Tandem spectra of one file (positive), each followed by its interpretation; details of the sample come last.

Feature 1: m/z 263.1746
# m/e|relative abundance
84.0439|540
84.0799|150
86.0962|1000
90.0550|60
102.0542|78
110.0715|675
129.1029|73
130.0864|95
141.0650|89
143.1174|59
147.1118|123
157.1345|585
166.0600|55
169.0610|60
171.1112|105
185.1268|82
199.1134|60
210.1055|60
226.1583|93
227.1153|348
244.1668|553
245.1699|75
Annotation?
Low-mass fragments fit 102.0542 C4H8NO2+, 90.0550 C3H8NO2+, 86.0962 C5H12N+, 84.0799 C5H10N+. Often a marker: 86.0962 (leucine or isoleucine immonium), 84.0799 (lysine or pipecolate immonium); isomers are possible. Candidate ion formulas, none certain: C15H23N2O2+ (72% of fragment height). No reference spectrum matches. Retention time: 37 s.

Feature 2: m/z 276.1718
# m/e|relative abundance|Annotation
84.0809|161|C5H10N+
86.0960|47|C5H12N+
91.0541|370|C7H7+
110.0717|38|
112.0741|71|C6H10NO+
113.0351|66|C4H5N2O2+
116.0709|552|C5H10NO2+
119.0497|168|C8H7O+
120.0810|302|C8H10N+
129.1005|99|C6H13N2O+
130.0658|58|C9H8N+
136.0755|668|C8H10NO+
147.0929|31|
175.0891|107|
186.1268|108|C13H16N+
203.0815|37|
214.1253|37|
231.1495|77|C14H19N2O+
259.1452|1000|C15H19N2O2+
260.1501|118|
262.1093|37|
276.1719|916|precursor
Which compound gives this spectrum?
Likely formula C15H21N3O2 ([M+H]+, ion C15H22N3O2+). Class: Carboxylic acids and derivatives. Retention time: 37 s.
Structure candidates for C15H21N3O2 [M+H]+, most likely first: 3-(4-aminobutyl)-6-benzylpiperazine-2,5-dione, NCCCCC1NC(=O)C(Cc2ccccc2)NC1=O 22%; CC(C)C1(C)N=C(C(N)Cc2ccc(O)cc2)NC1=O 6%; none of these 72%

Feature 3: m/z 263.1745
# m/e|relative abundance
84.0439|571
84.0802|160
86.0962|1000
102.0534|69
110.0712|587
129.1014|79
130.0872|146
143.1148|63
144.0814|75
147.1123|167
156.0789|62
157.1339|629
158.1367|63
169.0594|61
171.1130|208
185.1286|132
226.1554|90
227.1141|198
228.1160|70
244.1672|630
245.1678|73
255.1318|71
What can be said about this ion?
Losses from the precursor: C6H6 to 185.1286. Low-mass fragments fit 102.0534 C4H8NO2+, 86.0962 C5H12N+, 84.0802 C5H10N+. Often a marker: 86.0962 (leucine or isoleucine immonium), 84.0802 (lysine or pipecolate immonium); isomers are possible. Formula: undetermined. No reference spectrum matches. Retention time: 37 s.

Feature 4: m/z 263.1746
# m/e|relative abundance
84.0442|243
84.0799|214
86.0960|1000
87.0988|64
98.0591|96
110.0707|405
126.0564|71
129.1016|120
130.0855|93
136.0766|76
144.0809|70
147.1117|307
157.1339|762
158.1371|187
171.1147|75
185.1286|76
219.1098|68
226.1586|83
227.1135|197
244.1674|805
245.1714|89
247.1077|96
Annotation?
Low-mass fragments fit 144.0809 C10H10N+, 126.0564 C6H8NO2+, 86.0960 C5H12N+, 84.0799 C5H10N+. Often a marker: 86.0960 (leucine or isoleucine immonium), 84.0799 (lysine or pipecolate immonium); isomers are possible. Formula: undetermined. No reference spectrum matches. Retention time: 38 s.

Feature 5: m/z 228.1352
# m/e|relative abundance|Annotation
85.0393|53|C3H5N2O+
86.0964|250|C5H12N+
113.0351|32|
113.1072|68|C6H13N2+
116.0702|70|C5H10NO2+
141.1025|287|C7H13N2O+
142.1073|20|
169.0972|134|C8H13N2O2+
211.1086|1000|C10H15N2O3+
212.1106|102|
228.1365|41|precursor
Annotation?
Likely formula C10H17N3O3 ([M+H]+, ion C10H18N3O3+). Class: Carboxylic acids and derivatives. Retention time: 40 s.
Structure candidates for C10H17N3O3 [M+H]+, most likely first: Cordycedipeptide A, CCC(C)C1NC(=O)C(CC(N)=O)NC1=O 39%; CC(C)CC1NC(=O)C(CC(N)=O)NC1=O 20%; none of these 41%

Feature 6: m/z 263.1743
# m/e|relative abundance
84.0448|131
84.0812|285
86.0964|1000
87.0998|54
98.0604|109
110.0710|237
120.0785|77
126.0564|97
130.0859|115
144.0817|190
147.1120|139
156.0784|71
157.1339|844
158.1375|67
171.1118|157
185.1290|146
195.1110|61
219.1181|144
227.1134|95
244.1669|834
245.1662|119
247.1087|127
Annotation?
Low-mass fragments fit 126.0564 C6H8NO2+, 86.0964 C5H12N+, 84.0812 C5H10N+, 84.0448 C4H6NO+. Often a marker: 86.0964 (leucine or isoleucine immonium), 84.0812 (lysine or pipecolate immonium); isomers are possible. Formula: undetermined. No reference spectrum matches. Retention time: 40 s.

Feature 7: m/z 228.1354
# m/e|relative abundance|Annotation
84.0807|24|
85.0390|96|C3H5N2O+
86.0960|228|C5H12N+
96.0812|41|C6H10N+
110.0719|20|
113.0341|37|
113.1077|147|C6H13N2+
116.0710|129|C5H10NO2+
141.1020|437|C7H13N2O+
142.1036|26|
169.0976|183|C8H13N2O2+
211.1085|1000|C10H15N2O3+
212.1123|123|
228.1359|58|precursor
What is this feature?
Likely formula C10H17N3O3 ([M+H]+, ion C10H18N3O3+). Class: Carboxylic acids and derivatives. Retention time: 41 s.
Structure candidates for C10H17N3O3 [M+H]+, most likely first: Cordycedipeptide A, CCC(C)C1NC(=O)C(CC(N)=O)NC1=O 39%; CC(C)CC1NC(=O)C(CC(N)=O)NC1=O 20%; none of these 41%

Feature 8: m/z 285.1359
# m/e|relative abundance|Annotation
81.0448|12|
82.0521|51|
83.0599|45|C4H7N2+
84.0805|19|C5H10N+
86.0955|14|
93.0440|13|
110.0709|366|C5H8N3+
111.0739|13|
116.0695|22|C5H10NO2+
120.0805|137|C8H10N+
130.0649|16|C9H8N+
138.0672|11|
166.0615|67|C7H8N3O2+
173.1293|14|
187.0865|12|
212.1184|110|C13H14N3+
213.1233|15|
224.1191|12|
257.1412|112|C14H17N4O+
258.1416|13|
268.1098|38|C15H14N3O2+
285.1355|1000|precursor
Which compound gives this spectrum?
Likely CYCLO(-HIS-PHE), O=C1NC(Cc2cnc[nH]2)C(=O)NC1Cc1ccccc1 or a close isomer (C15H16N4O2, [M+H]+). Class: Carboxylic acids and derivatives. Retention time: 42 s.
Structure candidates, most likely first: CYCLO(-HIS-PHE), O=C1NC(Cc2cnc[nH]2)C(=O)NC1Cc1ccccc1 as [M+H]+ 70%; Phe-his, NC(Cc1ccccc1)C(=O)NC(Cc1cnc[nH]1)C(=O)O as [M+H-H2O]+ 9%; none of these 21%

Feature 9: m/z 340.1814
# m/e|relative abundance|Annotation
84.0440|130|C4H6NO+
86.0961|220|C5H12N+
101.0704|50|C4H9N2O+
110.0709|1000|C5H8N3+
115.0871|75|C5H11N2O+
130.0497|165|C5H8NO3+
147.0761|365|C5H11N2O3+
155.0926|377|
176.0829|59|
186.0881|65|
221.1043|67|
227.1034|425|
244.1298|798|
245.1333|79|
248.1152|50|
249.0992|162|
266.1257|397|
288.1091|165|
299.1735|67|
305.1364|143|
323.1473|547|
324.1498|63|
Best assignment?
Best ion formula, uncertain: C14H27N3NaO5+. Another ion of the same compound would help confirm this. Retention time: 44 s.

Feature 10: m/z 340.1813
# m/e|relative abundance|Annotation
83.0602|56|C4H7N2+
84.0444|124|C4H6NO+
86.0960|242|C5H12N+
110.0707|1000|C5H8N3+
111.0740|70|
120.0800|76|C8H10N+
130.0507|141|C5H8NO3+
147.0770|343|
155.0932|337|
176.0816|66|C9H10N3O+
221.1035|89|
227.1041|357|
244.1300|759|
248.1145|60|
249.0997|205|
266.1259|403|
267.1320|57|
288.1098|161|
299.1705|57|
305.1351|168|
323.1476|431|
324.1508|59|
What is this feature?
Likely formula C14H27N3O5 ([M+Na]+, ion C14H27N3NaO5+). Another ion of the same compound would help confirm this. Retention time: 45 s.

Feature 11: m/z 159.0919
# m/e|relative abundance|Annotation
82.0423|14|
115.0519|48|
116.0556|26|
117.0588|72|
118.0609|40|
124.0473|14|
124.9967|11|
130.0637|183|C9H8N+
131.0662|19|
131.9764|14|
132.0476|12|
132.0807|526|C9H10N+
140.0484|26|
142.0658|177|C10H8N+
143.0711|20|
144.0572|20|
159.0922|1000|precursor
Identity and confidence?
Likely formula C10H10N2 ([M+H]+, ion C10H11N2+). Retention time: 50 s.
Structure candidates for C10H10N2 [M+H]+, most likely first: 1,2,3,4-tetrahydropyrrolo[2,3-b]indole, c1ccc2c3c([nH]c2c1)NCC3 15%; none of these 85%

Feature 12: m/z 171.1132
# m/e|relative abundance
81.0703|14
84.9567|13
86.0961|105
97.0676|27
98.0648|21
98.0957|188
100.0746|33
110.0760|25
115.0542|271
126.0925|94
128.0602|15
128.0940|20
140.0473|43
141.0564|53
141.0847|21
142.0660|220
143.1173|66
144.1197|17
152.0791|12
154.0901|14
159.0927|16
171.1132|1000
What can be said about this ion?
Likely formula C8H14N2O2 ([M+H]+, ion C8H15N2O2+). Retention time: 52 s.

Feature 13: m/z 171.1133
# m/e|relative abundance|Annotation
84.9595|14|
86.0958|66|C5H12N+
87.0921|14|C4H11N2+
91.0567|18|
97.0644|74|C6H9O+
98.0917|28|
99.1005|15|
100.0767|60|C5H10NO+
101.0397|13|
109.0824|13|
111.0932|14|C6H11N2+
114.0918|94|C6H12NO+
115.0537|203|
116.0557|21|
124.0962|15|
126.0928|77|C7H12NO+
139.0841|16|
142.0647|124|
143.0651|17|
143.1175|144|C7H15N2O+
166.0073|13|
171.1132|1000|precursor
Which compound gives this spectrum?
Likely formula C8H14N2O2 ([M+H]+, ion C8H15N2O2+). Class: Carboxylic acids and derivatives. This scan alone may not settle the call. Retention time: 52 s.
Structure candidates for C8H14N2O2 [M+H]+, most likely first: 3-(2-methylpropyl)piperazine-2,5-dione, CC(C)CC1NC(=O)CNC1=O 24%; CCC(C)C1NC(=O)CNC1=O 9%; 2-methyl-5-propan-2-yl-2,5-dihydropyrazine-3,6-diol, CC1N=C(O)C(C(C)C)N=C1O 6%; none of these 61%

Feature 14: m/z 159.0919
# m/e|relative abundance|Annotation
86.0707|11|
90.9454|14|
91.0189|18|
91.0408|22|
103.0514|11|
104.0513|11|
105.0648|11|
115.0149|12|
115.0531|73|C9H7+
117.0337|13|
117.0570|93|
118.0634|40|C8H8N+
130.0667|135|
131.0707|11|
131.9787|15|
132.0799|378|C9H10N+
133.0818|40|
135.0794|14|
135.9350|13|
140.0500|14|
142.0660|115|C10H8N+
159.0922|1000|precursor
What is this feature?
Likely formula C10H10N2 ([M+H]+, ion C10H11N2+). Class: Indoles and derivatives. This scan alone may not settle the call. Retention time: 52 s.
Structure candidates for C10H10N2 [M+H]+, most likely first: 1,2,3,4-tetrahydropyrrolo[2,3-b]indole, c1ccc2c3c([nH]c2c1)NCC3 35%; 3-(aziridin-2-yl)-1H-indole, c1ccc2c(C3CN3)c[nH]c2c1 9%; 2-(1H-indol-3-yl)ethanimine, N=CCc1c[nH]c2ccccc12 6%; none of these 50%

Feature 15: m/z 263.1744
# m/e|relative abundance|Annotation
84.0803|115|C5H10N+
86.0962|1000|C5H12N+
126.0525|82|
128.1049|67|
129.1034|112|C6H13N2O+
130.0643|84|C9H8N+
130.0861|120|C6H12NO2+
132.0816|65|C9H10N+
144.0813|116|C10H10N+
147.1115|167|C6H15N2O2+
150.0587|52|
157.1328|647|C8H17N2O+
158.1380|46|
159.0926|160|C10H11N2+
170.0579|48|
171.1162|41|C13H15+
185.1282|62|C9H17N2O2+
188.0730|50|
195.1135|46|C10H15N2O2+
244.1665|608|
245.0944|313|
245.1658|113|C15H21N2O+
What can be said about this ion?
Best ion formula, uncertain: C15H23N2O2+. This scan alone may not settle the call. Retention time: 52 s.

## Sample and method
Organism: Klebsiella pneumoniae
Acquired on: maXis 4G
This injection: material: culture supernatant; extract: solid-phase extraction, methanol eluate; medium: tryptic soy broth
Project: AMG Bloom Attack
